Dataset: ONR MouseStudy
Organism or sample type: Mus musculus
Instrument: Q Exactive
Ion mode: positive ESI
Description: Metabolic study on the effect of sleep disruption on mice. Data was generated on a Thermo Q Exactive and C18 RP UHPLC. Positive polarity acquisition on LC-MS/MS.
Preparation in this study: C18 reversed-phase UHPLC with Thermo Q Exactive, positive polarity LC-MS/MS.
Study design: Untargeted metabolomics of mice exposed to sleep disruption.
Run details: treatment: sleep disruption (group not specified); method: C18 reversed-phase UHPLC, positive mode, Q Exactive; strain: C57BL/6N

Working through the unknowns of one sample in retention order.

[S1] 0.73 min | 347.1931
[60.0449,1288][C2H6NO+] [70.0655,1164][C4H8N+] [72.0811,6025][C4H10N+] [74.0604,1505][C3H8NO+] [84.0446,873][C4H6NO+] [84.0810,1328][C5H10N+] [86.0966,10000][C5H12N+] [87.0555,904][C3H7N2O+] [87.0999,732] [105.0659,938][C3H9N2O2+] [116.0707,1085][C5H10NO2+] [129.0658,832][C5H9N2O2+] [130.0864,878][C6H12NO2+] [132.1020,1580][C6H14NO2+] [143.0815,1154][C6H11N2O2+] [171.0765,1420][C7H11N2O3+] [173.1289,1119][C8H17N2O2+] [185.1650,5229][C10H21N2O+] [186.1127,1501][C9H16NO3+] [186.1689,906] [188.1031,1639][C7H14N3O3+] [201.1236,1182][C9H17N2O3+] [213.1602,1418][C11H21N2O2+] [215.1399,715][C10H19N2O3+] [216.0983,2491][C8H14N3O4+] [247.1299,822][C10H19N2O5+] [293.1487,727] [329.1804,1158][C14H25N4O5+ loss of H2O]
Call: Tentatively Ser-Gln-Ile, CCC(C)C(NC(=O)C(CCC(N)=O)NC(=O)C(N)CO)C(=O)O or a related isomer (C14H26N4O6, [M+H]+). Confidence 0.51.
Candidates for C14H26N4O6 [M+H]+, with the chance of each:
  Ser-Gln-Ile, CCC(C)C(NC(=O)C(CCC(N)=O)NC(=O)C(N)CO)C(=O)O 0.12
  Gln-Ser-Ile, CCC(C)C(NC(=O)C(CO)NC(=O)C(N)CCC(N)=O)C(=O)O 0.05
  Ser-Gln-Leu, CC(C)CC(NC(=O)C(CCC(N)=O)NC(=O)C(N)CO)C(=O)O 0.04
  Gln-Ser-Leu, CC(C)CC(NC(=O)C(CO)NC(=O)C(N)CCC(N)=O)C(=O)O 0.03
  other 0.76

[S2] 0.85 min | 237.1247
[55.9349,987] [58.0656,1489][C3H8N+] [69.0703,1190][C5H9+] [70.0291,1742][C3H4NO+] [70.0654,3936][C4H8N+] [72.0811,6128][C4H10N+] [74.0604,626][C3H8NO+] [84.0809,7070][C5H10N+] [86.0601,1145][C4H8NO+] [86.0965,10000][C5H12N+] [88.0395,639][C3H6NO2+] [120.0809,2432][C8H10N+] [121.0649,1066][C8H9O+] [129.1023,3413][C6H13N2O+] [130.0863,1997][C6H12NO2+] [132.0477,2644] [133.0316,989] [148.1120,2242][C10H14N+ loss of C2H3NO3] [149.0595,1301][C9H9O2+ loss of C3H8N2O] [174.0580,1475] [175.1208,2954] [178.0725,3284] [192.0650,1958][C10H10NO3+ loss of C2H7N] [192.0784,1797][C11H12O3+•] [192.1027,1476][C11H14NO2+ loss of CH3NO] [213.9237,2157] [220.1330,4016] [237.1231,2236][C12H17N2O3+ precursor]
Call: Tentative composition C12H17N2O3+. Confidence 0.87.

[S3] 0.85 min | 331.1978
[70.0655,1110][C4H8N+] [72.0811,8193][C4H10N+] [84.0445,511][C4H6NO+] [84.0810,872][C5H10N+] [86.0966,10000][C5H12N+] [87.0553,544][C3H7N2O+] [89.0710,698][C3H9N2O+] [116.0707,737][C5H10NO2+] [118.0861,770][C5H12NO2+] [127.0867,1153][C6H11N2O+] [129.1022,579][C6H13N2O+] [132.1020,689][C6H14NO2+] [141.1022,1782][C7H13N2O+] [152.0706,647][C8H10NO2+] [154.0977,536][C7H12N3O+] [157.1335,594][C8H17N2O+] [169.0974,1895][C8H13N2O2+] [185.1649,3608][C10H21N2O+] [186.1238,8101][C8H16N3O2+] [187.1277,662] [199.1806,782][C11H23N2O+] [200.1046,621] [213.1600,1560][C11H21N2O2+] [214.1187,2070][C9H16N3O3+] [215.1397,652][C10H19N2O3+] [297.1432,475]
Call: Tentatively Asn-Val-Val, CC(C)C(NC(=O)C(NC(=O)C(N)CC(N)=O)C(C)C)C(=O)O or a related isomer (C14H26N4O5, [M+H]+). Confidence 0.52.
Candidates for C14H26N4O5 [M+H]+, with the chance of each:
  Asn-Val-Val, CC(C)C(NC(=O)C(NC(=O)C(N)CC(N)=O)C(C)C)C(=O)O 0.37
  other 0.63

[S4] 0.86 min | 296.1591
[56.0500,702][C3H6N+] [60.0449,625][C2H6NO+] [70.0655,2891][C4H8N+] [72.0811,2852][C4H10N+] [74.0603,626][C3H8NO+] [84.0810,6177][C5H10N+] [86.0966,5122][C5H12N+] [88.0393,966][C3H6NO2+] [110.0712,967][C5H8N3+] [116.0707,846][C5H10NO2+] [120.0810,1388][C8H10N+] [122.0714,1533][C6H8N3+] [126.0553,1803][C6H8NO2+] [126.0911,809][C7H12NO+] [129.1023,2494][C6H13N2O+] [130.0864,3083][C6H12NO2+] [136.0758,782][C8H10NO+] [140.0687,1510][C5H11NNaO2+] [147.1127,1442][C6H15N2O2+] [175.1188,594] [183.0746,842][C6H12N2NaO3+] [186.1245,658] [187.0755,731] [197.0899,6045][C7H14N2NaO3+ loss of C5H9NO] [201.1231,1914][C9H17N2O3+ loss of C3H6NNaO] [231.0291,797] [248.0557,592] [296.1579,10000][C12H23N3NaO4+ precursor]
Call: Ion C12H23N3NaO4+, likely [M+Na]+ of C12H23N3O4; structure open. Confidence 0.73.

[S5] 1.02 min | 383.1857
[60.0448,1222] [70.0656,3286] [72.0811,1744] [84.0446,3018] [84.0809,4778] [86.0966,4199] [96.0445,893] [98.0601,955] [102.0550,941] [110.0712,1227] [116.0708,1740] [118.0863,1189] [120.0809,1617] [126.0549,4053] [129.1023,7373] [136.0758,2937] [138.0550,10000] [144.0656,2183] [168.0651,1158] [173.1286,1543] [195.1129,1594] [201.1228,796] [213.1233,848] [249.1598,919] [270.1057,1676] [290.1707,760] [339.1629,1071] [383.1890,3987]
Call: Fragments with one fitting formula: 144.0656 C6H10NO3+, 120.0809 C8H10N+, 118.0863 C5H12NO2+, 116.0708 C5H10NO2+, 102.0550 C4H8NO2+, 86.0966 C5H12N+, 84.0809 C5H10N+, 84.0446 C4H6NO+, 72.0811 C4H10N+, 70.0656 C4H8N+, 60.0448 C2H6NO+. Possible markers: 120.0809 (phenylalanine immonium), 86.0966 (leucine or isoleucine immonium), 84.0809 (lysine or pipecolate immonium). No confident formula. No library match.

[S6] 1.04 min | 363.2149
[70.0654,1328][C4H8N+] [72.0811,2527][C4H10N+] [74.0604,1750][C3H8NO+] [84.0444,880][C4H6NO+] [84.0810,1460][C5H10N+] [86.0966,7510][C5H12N+] [88.0394,714][C3H6NO2+] [96.0444,1375][C5H6NO+] [110.0713,1135] [132.1022,1882][C6H14NO2+] [140.0707,1065][C7H10NO2+] [156.0767,1157] [164.1071,4011][C10H14NO+] [166.1229,1980][C10H16NO+] [182.1180,981][C10H16NO2+] [185.0921,813][C8H13N2O3+] [196.0968,751][C10H14NO3+] [200.1283,5171][C10H18NO3+] [203.1025,1168][C8H15N2O4+] [218.1385,934][C10H20NO4+] [219.1332,810][C9H19N2O4+] [231.0976,1248][C9H15N2O5+] [241.1544,804][C12H21N2O3+] [263.1765,1002][C15H23N2O2+] [309.1804,10000][C16H25N2O4+ loss of 3 H2O] [310.1831,1902] [327.1914,1199][C16H27N2O5+ loss of 2 H2O] [345.2015,1153][C16H29N2O6+ loss of H2O]
Call: Ion C16H31N2O7+, likely [M+H]+ of C16H30N2O7; structure open. Confidence 0.75.

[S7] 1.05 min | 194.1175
[58.0657,1648][C3H8N+] [70.0656,593][C4H8N+] [72.0812,285][C4H10N+] [84.0809,325][C5H10N+] [89.0599,274] [98.0600,246][C5H8NO+ loss of C6H8O] [107.0493,348][C7H7O+ loss of C4H9NO] [112.0871,286] [121.0646,245][C8H9O+ loss of C3H7NO] [123.0443,233][C7H7O2+ loss of C4H9N] [135.0441,5391][C8H7O2+ loss of C3H9N] [136.0474,554] [141.9708,274] [145.0286,337] [149.0597,306][C9H9O2+ loss of C2H7N] [153.0547,371] [166.0500,323] [170.9730,464] [177.0545,704] [194.1176,10000][C11H16NO2+ precursor]
Call: Ion C11H16NO2+, likely [M+H]+ of C11H15NO2; structure open. Confidence 0.83.

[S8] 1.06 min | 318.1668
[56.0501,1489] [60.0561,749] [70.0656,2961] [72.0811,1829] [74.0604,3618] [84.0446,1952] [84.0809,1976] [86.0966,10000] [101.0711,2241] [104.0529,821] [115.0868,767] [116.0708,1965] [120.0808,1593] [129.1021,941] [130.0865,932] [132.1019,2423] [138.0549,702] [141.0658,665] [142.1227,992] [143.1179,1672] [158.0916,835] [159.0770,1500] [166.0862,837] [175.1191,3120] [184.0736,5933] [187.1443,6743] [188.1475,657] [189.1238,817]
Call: Fragments with one fitting formula: 141.0658 C6H9N2O2+, 130.0865 C6H12NO2+, 120.0808 C8H10N+, 116.0708 C5H10NO2+, 115.0868 C5H11N2O+, 101.0711 C4H9N2O+, 86.0966 C5H12N+, 84.0809 C5H10N+, 84.0446 C4H6NO+, 74.0604 C3H8NO+, 72.0811 C4H10N+, 70.0656 C4H8N+, 56.0501 C3H6N+. Possible markers: 120.0808 (phenylalanine immonium), 84.0809 (lysine or pipecolate immonium), 84.0446 (glutamate or glutamine fragment). No confident formula. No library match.
